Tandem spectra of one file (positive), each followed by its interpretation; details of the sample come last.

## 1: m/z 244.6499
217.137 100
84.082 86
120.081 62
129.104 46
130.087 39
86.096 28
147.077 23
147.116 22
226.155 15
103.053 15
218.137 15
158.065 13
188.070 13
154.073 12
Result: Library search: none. No confident formula. It comes off at 0.9 min.

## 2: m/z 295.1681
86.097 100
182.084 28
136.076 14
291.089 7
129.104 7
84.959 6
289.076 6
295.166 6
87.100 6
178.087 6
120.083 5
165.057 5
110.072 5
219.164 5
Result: [M+H]+ of C15H22N2O4; a weak lead is H-Leu-Tyr-OH, CC(C)CC(N)C(=O)NC(Cc1ccc(O)cc1)C(=O)O or something close to it. Class: Carboxylic acids and derivatives. It comes off at 1.1 min.
Annotated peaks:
  295.166 C15H23N2O4+ (precursor)
  178.087 C10H12NO2+
  136.076 C8H10NO+
  86.097 C5H12N+
Structure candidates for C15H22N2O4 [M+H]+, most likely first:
  H-Leu-Tyr-OH, CC(C)CC(N)C(=O)NC(Cc1ccc(O)cc1)C(=O)O, p=65%
  Ile-Tyr, CCC(C)C(N)C(=O)NC(Cc1ccc(O)cc1)C(=O)O, p=12%
  something else, p=23%

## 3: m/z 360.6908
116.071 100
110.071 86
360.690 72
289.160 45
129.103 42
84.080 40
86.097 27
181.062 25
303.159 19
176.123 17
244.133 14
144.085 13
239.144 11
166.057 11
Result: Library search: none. No confident formula. Small ions: 116.071 C5H10NO2+, 86.097 C5H12N+, 84.080 C5H10N+. Possible markers: 86.097 (leucine or isoleucine immonium), 84.080 (lysine or pipecolate immonium). It comes off at 1.2 min.

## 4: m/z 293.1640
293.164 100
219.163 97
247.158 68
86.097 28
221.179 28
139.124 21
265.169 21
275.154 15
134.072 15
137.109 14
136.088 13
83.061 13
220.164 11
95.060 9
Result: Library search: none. Formula candidates: C11H25N4O3S+ (93% of fragment height). Top candidate: [M+H]+ of C11H24N4O3S. Assuming C11H25N4O3S+: peaks explained: 275.154 C11H23N4O2S+, 265.169 C10H25N4O2S+, 247.158 C10H23N4OS+, 221.179 C9H25N4S+, 219.163 C9H23N4S+, 139.124 C8H15N2+, 136.088 C7H10N3+, 134.072 C7H8N3+, 95.060 C5H7N2+, 86.097 C5H12N+, 83.061 C4H7N2+. Mass differences fit H2O to 275.154, CO to 265.169, CH2O2 to 247.158, C2H2O3 to 219.163. It comes off at 0.8 min.

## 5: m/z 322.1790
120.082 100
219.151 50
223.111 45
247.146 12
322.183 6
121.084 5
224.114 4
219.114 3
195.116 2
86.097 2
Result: [M+H]+ of C16H23N3O4; probably Val-Phe-Gly, CC(C)C(N)C(=O)NC(Cc1ccccc1)C(=O)NCC(=O)O or a near isomer. Class: Polypeptides. It comes off at 1.2 min.
Annotated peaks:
  247.146 C14H19N2O2+
  219.151 C13H19N2O+
  120.082 C8H10N+
Structure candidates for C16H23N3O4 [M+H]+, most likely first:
  Val-Phe-Gly, CC(C)C(N)C(=O)NC(Cc1ccccc1)C(=O)NCC(=O)O, p=78%
  something else, p=22%

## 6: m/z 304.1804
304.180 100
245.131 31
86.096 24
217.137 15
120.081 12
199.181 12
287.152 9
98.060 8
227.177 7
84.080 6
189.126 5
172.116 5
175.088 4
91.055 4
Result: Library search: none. No confident formula. Mass differences fit NH3 to 287.152. Small ions: 120.081 C8H10N+, 86.096 C5H12N+, 84.080 C5H10N+. Possible markers: 120.081 (phenylalanine immonium), 86.096 (leucine or isoleucine immonium), 84.080 (lysine or pipecolate immonium). It comes off at 1.1 min.

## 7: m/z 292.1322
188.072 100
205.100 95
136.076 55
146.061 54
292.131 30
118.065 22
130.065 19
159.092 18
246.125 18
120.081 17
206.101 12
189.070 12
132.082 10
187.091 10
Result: Composition C14H18N3O4+; not identified further. It comes off at 1.2 min.

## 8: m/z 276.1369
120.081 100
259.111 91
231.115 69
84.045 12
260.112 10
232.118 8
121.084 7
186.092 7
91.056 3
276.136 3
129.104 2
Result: Composition C14H18N3O3+; not identified further. It comes off at 1.1 min.

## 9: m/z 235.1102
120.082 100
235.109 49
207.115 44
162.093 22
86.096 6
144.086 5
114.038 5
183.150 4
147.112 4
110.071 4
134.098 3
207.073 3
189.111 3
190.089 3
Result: [M+H]+ of C12H14N2O3; a weak lead is CYCLO(-PHE-SER), O=C1NC(Cc2ccccc2)C(=O)NC1CO or something close to it. Class: Carboxylic acids and derivatives. A better scan would help confirm this. It comes off at 1.1 min.
Annotated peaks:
  235.109 C12H15N2O3+ (precursor)
  120.082 C8H10N+
Structure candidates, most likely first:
  CYCLO(-PHE-SER), O=C1NC(Cc2ccccc2)C(=O)NC1CO as [M+H]+, p=57%
  Ser-phe, NC(CO)C(=O)NC(Cc1ccccc1)C(=O)O as [M+H-H2O]+, p=5%
  something else, p=38%

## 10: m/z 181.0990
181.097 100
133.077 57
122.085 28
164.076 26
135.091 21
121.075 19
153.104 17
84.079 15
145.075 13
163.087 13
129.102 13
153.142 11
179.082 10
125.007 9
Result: Composition C9H13N2O2+; not identified further. A better scan would help confirm this. It comes off at 1.1 min.
Annotated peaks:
  181.097 C9H13N2O2+ (precursor)
  163.087 C9H11N2O+
  153.104 C8H13N2O+
  145.075 C9H9N2+
  135.091 C8H11N2+
  133.077 C8H9N2+
  121.075 C7H9N2+
  84.079 C5H10N+

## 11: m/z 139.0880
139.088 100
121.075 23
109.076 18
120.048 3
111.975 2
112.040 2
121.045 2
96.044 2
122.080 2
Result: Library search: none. Formula candidates: C7H11N2O+ (58% of fragment height). Top candidate: [M+H]+ of C7H10N2O. Assuming C7H11N2O+: assigned ions: 121.075 C7H9N2+, 109.076 C6H9N2+, 96.044 C5H6NO+. Mass differences fit CH2O to 109.076. It comes off at 1.2 min.

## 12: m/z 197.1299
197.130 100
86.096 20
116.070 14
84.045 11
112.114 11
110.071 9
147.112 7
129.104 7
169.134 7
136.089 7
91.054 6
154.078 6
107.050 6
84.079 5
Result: Ion formula probably C10H17N2O2+. A better scan would help confirm this. It comes off at 1.1 min.
Annotated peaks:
  197.130 C10H17N2O2+ (precursor)
  169.134 C9H17N2O+
  147.112 C6H15N2O2+
  116.070 C5H10NO2+
  107.050 C7H7O+
  91.054 C7H7+
  86.096 C5H12N+
  84.079 C5H10N+
  84.045 C4H6NO+
Structure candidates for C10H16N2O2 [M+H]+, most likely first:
  Fasoracetam, O=C1CCC(C(=O)N2CCCCC2)N1, p=24%
  something else, p=76%

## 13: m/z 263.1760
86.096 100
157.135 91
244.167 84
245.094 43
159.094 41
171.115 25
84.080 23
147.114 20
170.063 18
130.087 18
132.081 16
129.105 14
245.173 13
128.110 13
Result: Ion formula probably C15H23N2O2+. A better scan would help confirm this. It comes off at 0.9 min.
Annotated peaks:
  171.115 C13H15+
  157.135 C8H17N2O+
  147.114 C6H15N2O2+
  132.081 C9H10N+
  130.087 C6H12NO2+
  86.096 C5H12N+
  84.080 C5H10N+

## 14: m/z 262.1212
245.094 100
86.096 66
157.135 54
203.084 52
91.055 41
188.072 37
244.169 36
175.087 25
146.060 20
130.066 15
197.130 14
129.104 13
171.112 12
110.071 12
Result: Ion formula probably C13H16N3O3+. It comes off at 1.2 min.

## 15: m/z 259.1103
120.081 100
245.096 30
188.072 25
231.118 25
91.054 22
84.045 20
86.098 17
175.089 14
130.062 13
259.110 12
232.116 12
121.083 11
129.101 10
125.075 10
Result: Ion formula probably C14H15N2O3+. It comes off at 1.2 min.
Annotated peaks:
  259.110 C14H15N2O3+ (precursor)
  188.072 C11H10NO2+
  120.081 C8H10N+
  91.054 C7H7+
  84.045 C4H6NO+

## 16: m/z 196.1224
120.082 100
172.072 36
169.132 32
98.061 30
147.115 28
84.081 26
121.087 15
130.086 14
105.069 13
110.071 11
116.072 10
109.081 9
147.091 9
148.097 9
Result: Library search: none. No confident formula. It comes off at 0.9 min.

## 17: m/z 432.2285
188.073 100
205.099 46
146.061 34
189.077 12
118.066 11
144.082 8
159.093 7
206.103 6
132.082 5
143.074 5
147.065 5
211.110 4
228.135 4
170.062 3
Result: Composition C21H30N5O5+; not identified further. It comes off at 0.8 min.

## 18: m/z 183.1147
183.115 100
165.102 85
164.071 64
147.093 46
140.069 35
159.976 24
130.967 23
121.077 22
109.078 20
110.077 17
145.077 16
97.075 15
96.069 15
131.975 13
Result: Composition C9H15N2O2+; not identified further. A better scan would help confirm this. It comes off at 0.9 min.

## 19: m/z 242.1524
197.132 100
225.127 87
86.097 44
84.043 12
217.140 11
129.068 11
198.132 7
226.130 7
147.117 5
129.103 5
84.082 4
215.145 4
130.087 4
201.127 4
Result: Ion formula probably C11H20N3O3+. A better scan would help confirm this. It comes off at 1.0 min.

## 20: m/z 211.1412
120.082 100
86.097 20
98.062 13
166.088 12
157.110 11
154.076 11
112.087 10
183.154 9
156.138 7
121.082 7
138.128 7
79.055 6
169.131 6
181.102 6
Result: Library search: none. No confident formula. Mass differences fit 3 H2O to 157.110. Small ions: 138.128 C9H16N+, 86.097 C5H12N+. Possible markers: 86.097 (leucine or isoleucine immonium). It comes off at 1.2 min.

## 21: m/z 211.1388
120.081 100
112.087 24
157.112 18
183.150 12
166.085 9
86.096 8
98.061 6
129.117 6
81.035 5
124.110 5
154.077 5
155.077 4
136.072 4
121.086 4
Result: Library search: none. No confident formula. It comes off at 1.2 min.

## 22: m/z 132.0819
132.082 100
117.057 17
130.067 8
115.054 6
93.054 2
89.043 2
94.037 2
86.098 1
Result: Composition C9H10N+; not identified further. A better scan would help confirm this. It comes off at 0.8 min.
Annotated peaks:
  132.082 C9H10N+ (precursor)
  115.054 C9H7+

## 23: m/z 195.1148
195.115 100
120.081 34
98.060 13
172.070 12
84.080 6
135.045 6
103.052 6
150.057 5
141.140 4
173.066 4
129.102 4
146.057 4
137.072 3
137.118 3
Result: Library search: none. No confident formula. Mass differences fit C2H7N to 150.057, C2H5NO2 to 120.081. It comes off at 0.9 min.

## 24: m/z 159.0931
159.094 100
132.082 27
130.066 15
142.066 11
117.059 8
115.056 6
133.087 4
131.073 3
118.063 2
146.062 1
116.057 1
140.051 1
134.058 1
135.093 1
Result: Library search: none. Formula candidates: C10H11N2+ (71% of fragment height). Top candidate: [M+H]+ of C10H10N2. Assuming C10H11N2+: fragments: 142.066 C10H8N+, 132.082 C9H10N+, 130.066 C9H8N+, 115.056 C9H7+. Mass differences fit NH3 to 142.066, HCN to 132.082. It comes off at 0.8 min.

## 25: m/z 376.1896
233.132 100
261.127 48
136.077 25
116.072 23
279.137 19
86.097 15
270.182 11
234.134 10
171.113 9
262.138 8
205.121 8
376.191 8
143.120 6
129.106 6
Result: [M+H]+ of C19H25N3O5; probably Pro-Tyr-Pro, O=C(NC(Cc1ccc(O)cc1)C(=O)N1CCCC1C(=O)O)C1CCCN1 or a near isomer. It comes off at 1.0 min.
Annotated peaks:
  262.138 C10H20N3O5+
  233.132 C18H17+
  205.121 C13H17O2+
  171.113 C8H15N2O2+
  116.072 C5H10NO2+
  86.097 C5H12N+
Structure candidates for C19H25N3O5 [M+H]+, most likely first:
  Pro-Tyr-Pro, O=C(NC(Cc1ccc(O)cc1)C(=O)N1CCCC1C(=O)O)C1CCCN1, p=71%
  something else, p=29%

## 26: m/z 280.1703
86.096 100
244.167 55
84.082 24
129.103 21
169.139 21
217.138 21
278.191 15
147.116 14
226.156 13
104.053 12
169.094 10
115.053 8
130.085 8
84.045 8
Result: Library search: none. Formula candidates: C19H22NO+ (48% of fragment height). Top candidate: [M+H]+ of C19H21NO. Assuming C19H22NO+: assigned ions: 226.156 C16H20N+, 147.116 C11H15+, 115.053 C9H7+, 86.096 C5H12N+, 84.082 C5H10N+, 84.045 C4H6NO+. It comes off at 0.9 min.

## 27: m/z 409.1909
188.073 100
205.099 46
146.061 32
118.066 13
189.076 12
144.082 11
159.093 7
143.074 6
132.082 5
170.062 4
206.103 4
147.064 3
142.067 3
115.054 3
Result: Composition C22H25N4O4+; not identified further. It comes off at 0.8 min.

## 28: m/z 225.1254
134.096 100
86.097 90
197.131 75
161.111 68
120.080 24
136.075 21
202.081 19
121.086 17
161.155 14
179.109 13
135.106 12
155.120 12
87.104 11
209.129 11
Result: Composition C11H17N2O3+; not identified further. A better scan would help confirm this. It comes off at 1.2 min.
Annotated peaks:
  136.075 C8H10NO+
  134.096 C9H12N+
  121.086 C5H13O3+
  120.080 C8H10N+
  86.097 C5H12N+
Structure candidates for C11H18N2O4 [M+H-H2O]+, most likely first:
  Pyroglutamylleucine, CC(C)CC(NC(=O)C1CCC(=O)N1)C(=O)O, p=15%
  CC(C)CC1NC(=O)C(CCC(=O)O)NC1=O, p=5%
  3-(5-butan-2-yl-3,6-dioxopiperazin-2-yl)propanoic acid, CCC(C)C1NC(=O)C(CCC(=O)O)NC1=O, p=4%
  something else, p=76%

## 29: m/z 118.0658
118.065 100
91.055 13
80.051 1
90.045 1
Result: Ion formula probably C8H8N+. It comes off at 0.9 min.
Annotated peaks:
  118.065 C8H8N+ (precursor)
  91.055 C7H7+
  80.051 C5H6N+

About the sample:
Instrument: maXis 4G
Run type: blank
Data set: AMG Bloom Attack
Repository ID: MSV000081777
